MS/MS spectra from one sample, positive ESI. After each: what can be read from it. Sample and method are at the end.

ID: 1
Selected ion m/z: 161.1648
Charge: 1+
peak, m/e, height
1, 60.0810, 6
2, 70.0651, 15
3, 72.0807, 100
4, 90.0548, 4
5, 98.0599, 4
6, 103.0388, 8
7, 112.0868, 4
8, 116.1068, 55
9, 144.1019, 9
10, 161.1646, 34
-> Tentatively 2-[2-(dimethylamino)ethoxy]-N,N-dimethylethanamine, CN(C)CCOCCN(C)C (C8H20N2O, [M+H]+). (p = 0.63). Eluted at 0.3 min.
Peak formulas, by exact mass: 161.1646 precursor | 116.1068 C6H14NO+ (C2H7N lost) | 72.0807 C4H10N+ (C4H11NO lost) | 70.0651 C4H8N+ (C4H13NO lost) | 60.0810 C3H10N+ (C5H11NO lost)
Chance of each structure for C8H20N2O [M+H]+: 2-[2-(dimethylamino)ethoxy]-N,N-dimethylethanamine, CN(C)CCOCCN(C)C (0.63) | something else (0.37)

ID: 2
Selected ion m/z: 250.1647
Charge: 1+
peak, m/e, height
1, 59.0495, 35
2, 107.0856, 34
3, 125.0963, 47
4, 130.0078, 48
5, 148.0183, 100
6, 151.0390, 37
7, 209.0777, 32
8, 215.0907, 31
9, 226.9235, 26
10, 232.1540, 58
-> The ion is C11H24NO5+. (p = 0.95). Eluted at 0.6 min.
Peak formulas, by exact mass: 232.1540 C11H22NO4+ (H2O lost) | 125.0963 C8H13O+ (C3H11NO4 lost) | 107.0856 C8H11+ (C3H13NO5 lost) | 59.0495 C3H7O+ (C8H17NO4 lost)

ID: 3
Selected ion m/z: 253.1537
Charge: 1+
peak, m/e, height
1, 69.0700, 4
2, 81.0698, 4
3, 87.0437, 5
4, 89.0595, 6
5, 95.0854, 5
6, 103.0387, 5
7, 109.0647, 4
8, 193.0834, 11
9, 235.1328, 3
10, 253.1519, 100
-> Low-mass fragments fit 109.0647 C7H9O+, 103.0387 C4H7O3+, 95.0854 C7H11+, 89.0595 C4H9O2+, 87.0437 C4H7O2+, 81.0698 C6H9+, 69.0700 C5H9+. Eluted at 1.1 min.

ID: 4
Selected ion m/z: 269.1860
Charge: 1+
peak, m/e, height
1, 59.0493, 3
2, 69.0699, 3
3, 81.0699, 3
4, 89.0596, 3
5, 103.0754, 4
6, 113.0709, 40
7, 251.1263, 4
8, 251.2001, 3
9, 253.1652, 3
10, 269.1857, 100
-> Ion formula probably C14H25N2O3+. This spectrum alone may not be enough to confirm it. (p = 0.60). Eluted at 2.2 min.
Peak formulas, by exact mass: 269.1857 precursor | 113.0709 C5H9N2O+ (C9H16O2 lost) | 103.0754 C5H11O2+ (C9H14N2O lost) | 81.0699 C6H9+ (C8H16N2O3 lost) | 69.0699 C5H9+ | 59.0493 C3H7O+

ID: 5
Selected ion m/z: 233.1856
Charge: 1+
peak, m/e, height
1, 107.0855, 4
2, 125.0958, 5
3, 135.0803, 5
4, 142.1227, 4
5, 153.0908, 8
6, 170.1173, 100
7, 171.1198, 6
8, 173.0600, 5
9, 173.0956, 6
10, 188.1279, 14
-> Ion C11H25N2O3+, likely [M+NH4]+ of C11H21NO3; structure open. (p = 0.83). Eluted at 2.7 min.
Peak formulas, by exact mass: 188.1279 C9H18NO3+ (C2H7N lost) | 170.1173 C9H16NO2+ (C2H9NO lost) | 142.1227 C8H16NO+ (C3H9NO2 lost) | 125.0958 C8H13O+ (C3H12N2O2 lost) | 107.0855 C8H11+ (C3H14N2O3 lost)
Chance of each structure for C11H21NO3 [M+NH4]+: ethyl 9-amino-9-oxononanoate, CCOC(=O)CCCCCCCC(N)=O (0.11) | something else (0.89)

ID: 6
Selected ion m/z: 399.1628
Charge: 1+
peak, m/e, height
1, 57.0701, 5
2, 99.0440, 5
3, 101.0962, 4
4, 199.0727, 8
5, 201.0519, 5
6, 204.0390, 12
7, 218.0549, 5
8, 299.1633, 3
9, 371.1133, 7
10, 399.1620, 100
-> Ion C17H28NaO9+, likely [M+Na]+ of C17H28O9; structure open. A better scan would help confirm this. (p = 0.78). Eluted at 3.9 min.
Peak formulas, by exact mass: 399.1620 precursor | 101.0962 C6H13O+ | 99.0440 C5H7O2+ | 57.0701 C4H9+

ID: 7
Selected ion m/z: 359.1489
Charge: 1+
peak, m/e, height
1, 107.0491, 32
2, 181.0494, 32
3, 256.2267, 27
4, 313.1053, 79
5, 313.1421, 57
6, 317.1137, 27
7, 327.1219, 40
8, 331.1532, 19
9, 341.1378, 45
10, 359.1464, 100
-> The ion is C20H23O6+. (p = 1.00). Eluted at 4.0 min.
Peak formulas, by exact mass: 359.1464 precursor | 341.1378 C20H21O5+ (H2O lost) | 331.1532 C19H23O5+ (CO lost) | 327.1219 C19H19O5+ (CH4O lost) | 313.1421 C19H21O4+ (CH2O2 lost) | 181.0494 C9H9O4+ (C11H14O2 lost) | 107.0491 C7H7O+

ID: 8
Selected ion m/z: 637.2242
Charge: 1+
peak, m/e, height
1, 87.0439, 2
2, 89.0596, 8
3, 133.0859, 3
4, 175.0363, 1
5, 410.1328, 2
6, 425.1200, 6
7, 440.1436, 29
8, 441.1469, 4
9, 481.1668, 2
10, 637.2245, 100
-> Tentatively COc1ccc(C(O)C(CO)Oc2c(OC)cc(C3OCC4C(c5cc(OC)c(O)c(OC)c5)OCC34)cc2OC)cc1O or a related isomer (C32H38O12, [M+Na]+). Class: Furanoid lignans. (p = 0.52). Eluted at 4.3 min.
Peak formulas, by exact mass: 637.2245 precursor | 481.1668 C21H30NaO11+ (C11H8O lost) | 440.1436 C22H25NaO8+• | 425.1200 C21H22NaO8+ | 133.0859 C6H13O3+ | 89.0596 C4H9O2+ | 87.0439 C4H7O2+
Chance of each structure for C32H38O12 [M+Na]+: buddlenol C, COc1cc(C(O)C(CO)Oc2c(OC)cc(C3OCC4C(c5cc(OC)c(O)c(OC)c5)OCC34)cc2OC)ccc1O (0.30) | COc1ccc(C(O)C(CO)Oc2c(OC)cc(C3OCC4C(c5cc(OC)c(O)c(OC)c5)OCC34)cc2OC)cc1O (0.07) | COc1cc(C2OCC3C(c4cc(OC)c(OC(CO)C(O)c5cccc(O)c5OC)c(OC)c4)OCC23)cc(OC)c1O (0.07) | COc1cc(C(O)C(OC)Oc2c(OC)cc(C3OCC4C(c5cc(OC)c(O)c(OC)c5)OCC34)cc2OC)ccc1O (0.06) | COc1cc(C(O)C(CO)Oc2c(OC)cc(C3OC(c4cc(OC)c(O)c(OC)c4)C4COCC34)cc2OC)ccc1O (0.03) | something else (0.47)

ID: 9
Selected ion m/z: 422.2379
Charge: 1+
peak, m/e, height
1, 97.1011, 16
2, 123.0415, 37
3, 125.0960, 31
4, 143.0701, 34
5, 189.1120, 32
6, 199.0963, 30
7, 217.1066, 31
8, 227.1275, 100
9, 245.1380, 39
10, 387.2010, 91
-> Ion formula probably C19H36NO9+. Eluted at 4.4 min.
Peak formulas, by exact mass: 387.2010 C19H31O8+ (H2O + NH3 lost) | 245.1380 C12H21O5+ (C7H15NO4 lost) | 227.1275 C12H19O4+ (C7H17NO5 lost) | 217.1066 C10H17O5+ | 199.0963 C10H15O4+ | 189.1120 C9H17O4+ | 143.0701 C7H11O3+ | 125.0960 C8H13O+ | 97.1011 C7H13+

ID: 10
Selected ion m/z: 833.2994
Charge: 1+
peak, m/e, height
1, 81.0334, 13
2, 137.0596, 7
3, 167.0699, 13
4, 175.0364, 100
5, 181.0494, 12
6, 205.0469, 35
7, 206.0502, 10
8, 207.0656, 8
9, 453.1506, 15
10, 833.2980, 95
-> Ion C42H50NaO16+, likely [M+Na]+ of C42H50O16; structure open. A better scan would help confirm this. (p = 0.77). Eluted at 4.5 min.
Peak formulas, by exact mass: 833.2980 precursor | 453.1506 C23H26NaO8+ | 207.0656 C11H11O4+ | 205.0469 C9H10NaO4+ | 181.0494 C9H9O4+ | 175.0364 C8H8NaO3+ | 167.0699 C9H11O3+ | 137.0596 C8H9O2+ | 81.0334 C5H5O+
Chance of each structure for C42H50O16 [M+Na]+: COc1cc(C(O)C(CO)Oc2c(OC)cc(C3OCC4C(c5cc(OC)c(OC(CO)C(O)c6ccc(O)c(OC)c6)c(OC)c5)OCC34)cc2OC)ccc1O (0.16) | COc1cc(C(O)C(CO)Oc2ccc(C(O)C(CO)Oc3c(OC)cc(C4OCC5C(c6cc(OC)c(O)c(OC)c6)OCC45)cc3OC)cc2OC)ccc1O (0.04) | COc1cc(C(O)C(CO)Oc2c(OC)cc(C(O)C(CO)Oc3c(OC)cc(C4Oc5c(OC)cc(C=CCO)cc5C4CO)cc3OC)cc2OC)ccc1O (0.03) | COc1cc(C(O)C(CO)Oc2c(OC)cc(C3OCC4C(c5cc(OC)c(OC(CO)C(O)c6cccc(O)c6OC)c(OC)c5)OCC34)cc2OC)ccc1O (0.03) | something else (0.74)

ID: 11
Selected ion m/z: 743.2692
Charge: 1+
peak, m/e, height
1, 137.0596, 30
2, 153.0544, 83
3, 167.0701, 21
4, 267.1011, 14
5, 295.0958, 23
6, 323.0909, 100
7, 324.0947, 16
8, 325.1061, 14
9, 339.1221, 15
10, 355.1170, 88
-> Ion formula probably C41H43O13+. Another ion of the same compound would help confirm this. (p = 0.57). Eluted at 4.6 min.
Peak formulas, by exact mass: 355.1170 C20H19O6+ | 339.1221 C20H19O5+ | 325.1061 C19H17O5+ | 323.0909 C19H15O5+ | 295.0958 C18H15O4+ | 267.1011 C17H15O3+ | 167.0701 C9H11O3+ | 153.0544 C8H9O3+ | 137.0596 C8H9O2+

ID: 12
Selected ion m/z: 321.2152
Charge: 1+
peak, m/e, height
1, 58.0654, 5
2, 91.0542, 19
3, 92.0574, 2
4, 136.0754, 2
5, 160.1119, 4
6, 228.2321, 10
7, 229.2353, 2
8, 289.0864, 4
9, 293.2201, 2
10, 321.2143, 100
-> Ion formula probably C16H30N2NaO3+. Another ion of the same compound would help confirm this. (p = 0.73). Eluted at 4.7 min.
Peak formulas, by exact mass: 321.2143 precursor | 293.2201 C15H30N2NaO2+ (CO lost) | 228.2321 C14H30NO+ (C2NNaO2 lost) | 160.1119 C11H14N+ (C5H16NNaO3 lost) | 136.0754 C8H10NO+ (C8H20NNaO2 lost) | 91.0542 C7H7+ | 58.0654 C3H8N+

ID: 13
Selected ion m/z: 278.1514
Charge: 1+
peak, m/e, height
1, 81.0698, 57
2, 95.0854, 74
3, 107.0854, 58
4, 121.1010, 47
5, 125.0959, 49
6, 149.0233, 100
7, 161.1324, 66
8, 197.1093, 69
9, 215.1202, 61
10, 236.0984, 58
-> Ion formula probably C14H25KNO2+. Another ion of the same compound would help confirm this. (p = 0.69). Eluted at 4.9 min.
Peak formulas, by exact mass: 215.1202 C13H20K+ (CH5NO2 lost) | 161.1324 C12H17+ (C2H8KNO2 lost) | 125.0959 C8H13O+ (C6H12KNO lost) | 121.1010 C9H13+ (C5H12KNO2 lost) | 107.0854 C8H11+ (C6H14KNO2 lost) | 95.0854 C7H11+ (C7H14KNO2 lost) | 81.0698 C6H9+ (C8H16KNO2 lost)

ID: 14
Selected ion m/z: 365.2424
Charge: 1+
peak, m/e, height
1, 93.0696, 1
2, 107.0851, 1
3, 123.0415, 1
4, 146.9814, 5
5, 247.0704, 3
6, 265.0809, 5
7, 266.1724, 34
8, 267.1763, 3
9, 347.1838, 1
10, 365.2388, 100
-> Ion C18H34N2NaO4+, likely [M+Na]+ of C18H34N2O4; structure open. Another ion of the same compound would help confirm this. (p = 0.71). Eluted at 4.9 min.
Peak formulas, by exact mass: 365.2388 precursor | 266.1724 C13H25NNaO3+ (C5H9NO lost) | 123.0415 C5H8NaO2+

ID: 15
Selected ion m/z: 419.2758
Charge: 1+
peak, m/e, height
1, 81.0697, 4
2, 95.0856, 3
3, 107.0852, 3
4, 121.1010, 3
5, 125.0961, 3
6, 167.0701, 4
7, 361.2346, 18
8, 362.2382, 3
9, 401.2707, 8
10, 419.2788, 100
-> Ion C23H40NaO5+, likely [M+Na]+ of C23H40O5; structure open. (p = 0.76). Eluted at 5.2 min.
Peak formulas, by exact mass: 419.2788 precursor | 361.2346 C20H34NaO4+ (C3H6O lost) | 167.0701 C9H11O3+ | 125.0961 C8H13O+ | 121.1010 C9H13+ | 107.0852 C8H11+ | 95.0856 C7H11+ | 81.0697 C6H9+
Chance of each structure for C23H40O5 [M+Na]+: CC1CCC2C3(C)COC(C)(C)OC3CCC2(C)C12CCC(CO)(CCO)O2 (0.10) | CCC1OC(=O)C(C)C2OC(C)(C)OC(C(C)CC(C)C(O)C=CC1C)C2C (0.08) | something else (0.82)

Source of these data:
Source given for the study: built environment
Instrument: Q Exactive
Study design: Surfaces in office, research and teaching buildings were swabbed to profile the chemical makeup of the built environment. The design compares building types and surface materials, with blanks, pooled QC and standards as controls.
Setting: office building
Material: plastic surface swab
Method: C18 positive ESI Q Exactive Plus
Surface location: buildingMap
Extract: 50% ethanol
Data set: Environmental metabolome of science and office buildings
Tags: built environment
